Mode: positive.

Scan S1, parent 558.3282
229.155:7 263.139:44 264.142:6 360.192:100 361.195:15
[M+H]+ of C29H43N5O6; a weak lead is CC(C)C(N)C(=O)NC(C(=O)N1CCCC1C(=O)N1CCCC1C(=O)NC(Cc1ccccc1)C(=O)O)C(C)C or something close to it. (p = 0.53). Elutes at 5.9 min.
Peaks: 360.192 = C19H26N3O4+
Structure candidates for C29H43N5O6 [M+H]+, most likely first: CC(C)C(N)C(=O)NC(C(=O)N1CCCC1C(=O)N1CCCC1C(=O)NC(Cc1ccccc1)C(=O)O)C(C)C (46%) | not listed (54%)

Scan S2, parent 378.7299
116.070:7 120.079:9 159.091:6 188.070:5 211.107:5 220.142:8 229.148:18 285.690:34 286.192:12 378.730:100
By mass alone: 116.070 C5H10NO2+. No confident formula. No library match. Elutes at 5.8 min.

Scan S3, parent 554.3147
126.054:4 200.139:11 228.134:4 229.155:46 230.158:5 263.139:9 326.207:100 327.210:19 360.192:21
C26H44N5O8+; most likely C26H43N5O8 as [M+H]+. No structure assigned. Class: Polypeptides. This scan alone may not settle the call. (p = 0.86). Elutes at 5.4 min.
Peaks: 126.054 = C6H8NO2+ | 200.139 = C9H18N3O2+
Structure candidates for C26H43N5O8 [M+H]+, most likely first: CCC(C)C(NC(=O)C1CCCN1C(=O)C1CCCN1C(=O)C(NC(=O)C(N)CC(=O)O)C(C)CC)C(=O)O (in silico) (7%) | CCC(C)C(NC(=O)C(N)CC(=O)O)C(=O)N1CCCC1C(=O)N1CCCC1C(=O)NC(CC(C)C)C(=O)O (in silico) (3%) | not listed (90%)

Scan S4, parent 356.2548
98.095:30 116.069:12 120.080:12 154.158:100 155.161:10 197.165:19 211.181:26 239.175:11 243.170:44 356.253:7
Best ion formula, uncertain: C18H34N3O4+. This scan alone may not settle the call. (p = 0.83). Elutes at 5.8 min.
Peaks: 98.095 = C6H12N+ | 116.069 = C5H10NO2+ | 154.158 = C10H20N+ | 197.165 = C11H21N2O+ | 211.181 = C12H23N2O+ | 239.175 = C13H23N2O2+ | 356.253 = precursor

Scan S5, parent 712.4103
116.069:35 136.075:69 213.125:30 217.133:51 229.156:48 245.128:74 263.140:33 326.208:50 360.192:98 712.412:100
By mass alone: 116.069 C5H10NO2+. No confident formula. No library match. Elutes at 5.5 min.

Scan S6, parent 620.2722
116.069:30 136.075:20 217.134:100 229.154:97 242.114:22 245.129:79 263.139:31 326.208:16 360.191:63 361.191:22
C29H42N5O8S+; most likely C29H41N5O8S as [M+H]+. No structure assigned. (p = 0.85). Elutes at 5.6 min.
Peaks: 116.069 = C5H10NO2+ | 136.075 = C8H10NO+ | 229.154 = C11H21N2O3+
Structure candidates for C29H41N5O8S [M+H]+, most likely first: CSCCC(NC(=O)C(N)CCC(=O)O)C(=O)N1CCCC1C(=O)NC(Cc1ccccc1)C(=O)N1CCCC1C(=O)O (in silico) (21%) | not listed (79%)

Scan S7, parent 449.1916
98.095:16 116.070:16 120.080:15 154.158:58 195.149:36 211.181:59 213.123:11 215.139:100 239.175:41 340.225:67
By mass alone: 154.158 C10H20N+, 116.070 C5H10NO2+, 98.095 C6H12N+. No confident formula. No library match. Elutes at 5.5 min.

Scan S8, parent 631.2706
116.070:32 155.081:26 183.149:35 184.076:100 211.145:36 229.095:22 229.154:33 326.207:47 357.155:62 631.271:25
By mass alone: 116.070 C5H10NO2+. No confident formula. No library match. Elutes at 5.3 min.

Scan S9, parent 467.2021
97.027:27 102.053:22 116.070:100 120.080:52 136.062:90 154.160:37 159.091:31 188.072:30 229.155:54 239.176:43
Best ion formula, uncertain: C22H31N2O9+. This ion alone may not settle the call. (p = 0.67). Elutes at 5.5 min.
Peaks: 97.027 = C5H5O2+ | 102.053 = C4H8NO2+ | 116.070 = C5H10NO2+ | 159.091 = C10H11N2+ | 188.072 = C11H10NO2+

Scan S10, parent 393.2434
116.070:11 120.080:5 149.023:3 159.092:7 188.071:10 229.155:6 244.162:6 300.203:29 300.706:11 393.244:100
By mass alone: 116.070 C5H10NO2+. No confident formula. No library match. Elutes at 5.6 min.

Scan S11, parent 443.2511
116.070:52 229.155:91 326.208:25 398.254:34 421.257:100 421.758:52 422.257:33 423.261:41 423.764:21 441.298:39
By mass alone: 116.070 C5H10NO2+. No confident formula. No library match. Elutes at 5.9 min.

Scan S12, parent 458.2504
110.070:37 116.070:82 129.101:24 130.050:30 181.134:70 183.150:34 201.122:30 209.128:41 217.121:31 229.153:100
Best ion formula, uncertain: C22H32N7O4+. This scan alone may not settle the call. (p = 0.63). Elutes at 5.2 min.
Peaks: 110.070 = C5H8N3+ | 116.070 = C5H10NO2+ | 129.101 = C6H13N2O+ | 130.050 = C5H8NO3+ | 181.134 = C10H17N2O+ | 183.150 = C10H19N2O+ | 201.122 = C9H17N2O3+ | 209.128 = C11H17N2O2+ | 229.153 = C11H21N2O3+

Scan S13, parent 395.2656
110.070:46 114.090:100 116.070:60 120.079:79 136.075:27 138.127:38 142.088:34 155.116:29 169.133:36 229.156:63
By mass alone: 116.070 C5H10NO2+. No confident formula. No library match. Elutes at 5.8 min.

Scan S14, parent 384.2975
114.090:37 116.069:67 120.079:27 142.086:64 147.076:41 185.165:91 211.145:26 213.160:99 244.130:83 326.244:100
By mass alone: 116.069 C5H10NO2+. Candidate ion formulas, none certain: C24H38N3O+, score 0.13. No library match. Elutes at 5.5 min.

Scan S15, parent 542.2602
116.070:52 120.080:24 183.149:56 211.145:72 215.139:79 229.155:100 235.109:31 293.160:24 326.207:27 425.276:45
By mass alone: 116.070 C5H10NO2+. No confident formula. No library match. Elutes at 5.3 min.

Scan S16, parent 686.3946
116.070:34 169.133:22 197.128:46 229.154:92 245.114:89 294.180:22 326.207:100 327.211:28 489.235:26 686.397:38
C33H52N9O7+; most likely C33H51N9O7 as [M+H]+. No structure assigned. This scan alone may not settle the call. (p = 0.72). Elutes at 5.2 min.
Peaks: 116.070 = C5H10NO2+ | 169.133 = C9H17N2O+ | 197.128 = C10H17N2O2+ | 229.154 = C11H21N2O3+ | 489.235 = C24H33N4O7+ | 686.397 = precursor
Structure candidates for C33H51N9O7 [M+H]+, most likely first: CCC(C)C(NC(=O)C1CCCN1C(=O)C(Cc1ccccc1)NC(=O)C1CCCN1C(=O)CNC(=O)C(N)CCCNC(=N)N)C(=O)O (45%) | not listed (55%)

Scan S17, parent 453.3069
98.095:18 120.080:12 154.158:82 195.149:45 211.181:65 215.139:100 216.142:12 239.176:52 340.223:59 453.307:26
C23H41N4O5+; most likely C23H40N4O5 as [M+H]+. No structure assigned. (p = 0.76). Elutes at 5.6 min.
Peaks: 98.095 = C6H12N+ | 154.158 = C10H20N+ | 195.149 = C11H19N2O+ | 211.181 = C12H23N2O+ | 215.139 = C10H19N2O3+ | 453.307 = precursor

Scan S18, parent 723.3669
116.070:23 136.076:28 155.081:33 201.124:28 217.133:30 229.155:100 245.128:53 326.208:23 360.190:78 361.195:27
C37H51N6O9+; most likely C37H50N6O9 as [M+H]+. No structure assigned. (p = 0.79). Elutes at 5.6 min.
Peaks: 116.070 = C5H10NO2+ | 136.076 = C8H10NO+ | 155.081 = C7H11N2O2+ | 217.133 = C13H17N2O+ | 245.128 = C14H17N2O2+

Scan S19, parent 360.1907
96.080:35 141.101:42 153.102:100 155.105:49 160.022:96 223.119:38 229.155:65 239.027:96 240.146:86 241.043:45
No confident formula. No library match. Elutes at 5.4 min.

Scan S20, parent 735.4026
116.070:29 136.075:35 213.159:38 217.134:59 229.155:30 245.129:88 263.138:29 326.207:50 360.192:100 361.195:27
[M+H]+ of C39H54N6O8; a weak lead is CC(C)CC(N)C(=O)NC(C(=O)NC(Cc1ccc(O)cc1)C(=O)N1CCCC1C(=O)NC(Cc1ccccc1)C(=O)N1CCCC1C(=O)O)C(C)C or something close to it. (p = 0.52). Elutes at 5.9 min.
Peaks: 116.070 = C5H10NO2+ | 136.075 = C8H10NO+ | 213.159 = C11H21N2O2+ | 217.134 = C13H17N2O+
Structure candidates for C39H54N6O8 [M+H]+, most likely first: CC(C)CC(N)C(=O)NC(C(=O)NC(Cc1ccc(O)cc1)C(=O)N1CCCC1C(=O)NC(Cc1ccccc1)C(=O)N1CCCC1C(=O)O)C(C)C (29%) | not listed (71%)

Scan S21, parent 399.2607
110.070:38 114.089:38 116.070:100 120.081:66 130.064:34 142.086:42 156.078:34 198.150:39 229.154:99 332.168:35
By mass alone: 116.070 C5H10NO2+. No confident formula. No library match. Elutes at 6.0 min.

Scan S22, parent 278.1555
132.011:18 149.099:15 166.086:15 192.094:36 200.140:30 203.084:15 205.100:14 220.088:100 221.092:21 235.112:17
Candidate ion formulas, none certain: C19H20NO+, score 0.32; C16H24NOS+, score 0.21. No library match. Elutes at 5.2 min.

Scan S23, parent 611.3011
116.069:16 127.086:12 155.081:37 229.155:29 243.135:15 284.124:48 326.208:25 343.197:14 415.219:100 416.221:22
By mass alone: 116.069 C5H10NO2+. No confident formula. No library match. Elutes at 5.2 min.

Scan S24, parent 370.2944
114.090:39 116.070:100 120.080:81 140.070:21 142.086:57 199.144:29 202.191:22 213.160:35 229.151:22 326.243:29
Best ion formula, uncertain: C21H40NO4+. (p = 0.65). Elutes at 5.4 min.
Peaks: 114.090 = C6H12NO+ | 116.070 = C5H10NO2+ | 140.070 = C7H10NO2+ | 142.086 = C7H12NO2+

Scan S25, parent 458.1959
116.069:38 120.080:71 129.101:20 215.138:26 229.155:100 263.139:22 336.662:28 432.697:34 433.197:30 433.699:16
By mass alone: 116.069 C5H10NO2+. No confident formula. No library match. Elutes at 6.0 min.

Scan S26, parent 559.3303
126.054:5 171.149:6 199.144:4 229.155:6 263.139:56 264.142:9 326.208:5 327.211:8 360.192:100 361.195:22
[M+H]+ of C29H43N5O6; a weak lead is CC(C)C(N)C(=O)NC(C(=O)N1CCCC1C(=O)N1CCCC1C(=O)NC(Cc1ccccc1)C(=O)O)C(C)C or something close to it. What was isolated is the M+1 isotope of that ion. (p = 0.58). Elutes at 5.3 min.

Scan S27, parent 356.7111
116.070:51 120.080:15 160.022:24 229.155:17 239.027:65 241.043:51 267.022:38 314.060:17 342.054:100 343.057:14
By mass alone: 116.070 C5H10NO2+. No confident formula. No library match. Elutes at 5.5 min.

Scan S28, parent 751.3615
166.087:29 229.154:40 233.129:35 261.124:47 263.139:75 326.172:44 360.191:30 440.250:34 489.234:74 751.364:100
[M+H]+ of C38H50N6O10; probably CC(C)C(NC(=O)C1CCCN1C(=O)C(N)Cc1ccc(O)cc1)C(=O)NC(CCC(=O)O)C(=O)N1CCCC1C(=O)NC(Cc1ccccc1)C(=O)O or a near isomer. (p = 0.76). Elutes at 5.4 min.
Peaks: 166.087 = C9H12NO2+ | 229.154 = C11H21N2O3+ | 751.364 = precursor
Structure candidates for C38H50N6O10 [M+H]+, most likely first: CC(C)C(NC(=O)C1CCCN1C(=O)C(N)Cc1ccc(O)cc1)C(=O)NC(CCC(=O)O)C(=O)N1CCCC1C(=O)NC(Cc1ccccc1)C(=O)O (76%) | not listed (24%)

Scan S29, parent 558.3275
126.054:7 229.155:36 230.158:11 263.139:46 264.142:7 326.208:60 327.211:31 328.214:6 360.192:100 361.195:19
[M+H]+ of C29H43N5O6; probably CC(C)C(N)C(=O)NC(C(=O)N1CCCC1C(=O)N1CCCC1C(=O)NC(Cc1ccccc1)C(=O)O)C(C)C or a near isomer. This scan alone may not settle the call. (p = 0.74). Elutes at 5.4 min.
Peaks: 126.054 = C6H8NO2+ | 360.192 = C19H26N3O4+
Structure candidates for C29H43N5O6 [M+H]+, most likely first: CC(C)C(N)C(=O)NC(C(=O)N1CCCC1C(=O)N1CCCC1C(=O)NC(Cc1ccccc1)C(=O)O)C(C)C (74%) | not listed (26%)

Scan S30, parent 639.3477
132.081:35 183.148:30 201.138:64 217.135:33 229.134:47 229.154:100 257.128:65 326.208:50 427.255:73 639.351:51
C33H47N6O7+; most likely C33H46N6O7 as [M+H]+. No structure assigned. This scan alone may not settle the call. (p = 0.85). Elutes at 5.8 min.
Peaks: 132.081 = C9H10N+ | 183.148 = C10H19N2O+ | 201.138 = C13H17N2+ | 217.135 = C13H17N2O+ | 229.134 = C14H17N2O+ | 229.154 = C11H21N2O3+ | 639.351 = precursor

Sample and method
Source: Photorhabdus or Xenorhabdus
Mass spectrometer: impact
Preparation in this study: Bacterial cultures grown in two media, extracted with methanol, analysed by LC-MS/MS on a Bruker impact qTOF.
Method: Bruker impact qTOF LC-MS/MS
Material: bacterial culture extract
Extract: methanol
Title: PhotoXeno Thai screen
Keywords: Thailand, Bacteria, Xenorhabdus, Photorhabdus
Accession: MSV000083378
